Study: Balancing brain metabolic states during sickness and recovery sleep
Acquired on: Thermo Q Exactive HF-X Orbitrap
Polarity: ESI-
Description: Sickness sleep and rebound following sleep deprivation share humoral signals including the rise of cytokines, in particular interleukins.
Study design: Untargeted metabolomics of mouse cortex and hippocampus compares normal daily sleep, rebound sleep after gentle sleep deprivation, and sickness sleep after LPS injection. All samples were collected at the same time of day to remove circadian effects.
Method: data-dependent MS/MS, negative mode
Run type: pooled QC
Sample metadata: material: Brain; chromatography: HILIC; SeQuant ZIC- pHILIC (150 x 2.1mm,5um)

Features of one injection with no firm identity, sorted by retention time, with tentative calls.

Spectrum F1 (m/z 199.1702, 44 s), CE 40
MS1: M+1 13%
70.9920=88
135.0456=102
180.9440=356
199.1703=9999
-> Ion C12H23O2-, likely [M-H]- of C12H24O2; structure open.

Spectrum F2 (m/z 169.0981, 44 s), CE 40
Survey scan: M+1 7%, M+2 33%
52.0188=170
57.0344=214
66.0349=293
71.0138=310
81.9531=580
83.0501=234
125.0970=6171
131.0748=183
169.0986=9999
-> Composition C8H13N2O2-; not identified further.

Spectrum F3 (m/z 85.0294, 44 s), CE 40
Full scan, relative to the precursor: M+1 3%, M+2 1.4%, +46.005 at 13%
57.0344=852 "C3H5O- loss of CO"
79.0380=503
85.0294=9999 "precursor"
-> Ion C4H5O2-, likely [M-H]- of C4H6O2; structure open. This scan alone may not settle the call. Estimated probability 0.84.
Possible structures for C4H6O2 [M-H]- (probability): 14% Methacrylic acid, C=C(C)C(=O)O | 4% Crotonic acid, CC=CC(=O)O | 82% none of these

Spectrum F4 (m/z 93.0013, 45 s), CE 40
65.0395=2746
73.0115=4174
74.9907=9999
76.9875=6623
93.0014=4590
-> Tentative composition C2H5O2S-. This ion alone may not settle the call. The spectrum may be mixed.

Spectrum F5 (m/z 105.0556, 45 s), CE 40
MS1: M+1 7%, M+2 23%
59.0137=9999 "C2H3O2- loss of C2H6O"
61.0291=2824 "C2H5O2- loss of C2H4O"
78.9588=2885
90.8643=923
-> Tentatively Diethylene glycol, OCCOCCO or a related isomer (C4H10O3, [M-H]-). Estimated probability 0.51.
Possible structures for C4H10O3 [M-H]- (probability): 46% Diethylene glycol, OCCOCCO | 54% none of these

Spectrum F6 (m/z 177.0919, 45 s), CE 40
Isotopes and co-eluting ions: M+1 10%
70.1020=750
73.0292=979 "C3H5O2-"
119.0503=877 "C8H7O- loss of C3H6O"
149.0970=2131 "C10H13O- loss of CO"
177.0922=9999 "precursor"
-> Ion C11H13O2-, likely [M-H]- of C11H14O2; structure open. Estimated probability 0.84.
Possible structures for C11H14O2 [M-H]- (probability): 15% 2-butan-2-yl-6-hydroxybenzaldehyde, CCC(C)c1cccc(O)c1C=O | 85% none of these

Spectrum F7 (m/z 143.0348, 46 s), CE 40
99.0451=9999 "C5H7O2- loss of CO2"
99.1275=6693
-> Composition C6H7O4-; not identified further. This scan alone may not settle the call. Estimated probability 0.93. The spectrum may be mixed.

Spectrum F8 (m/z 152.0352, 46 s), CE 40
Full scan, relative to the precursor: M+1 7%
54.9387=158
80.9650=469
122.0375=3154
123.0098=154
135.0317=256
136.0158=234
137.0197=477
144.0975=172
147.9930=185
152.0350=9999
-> Composition C7H6NO3-; not identified further. This scan alone may not settle the call.
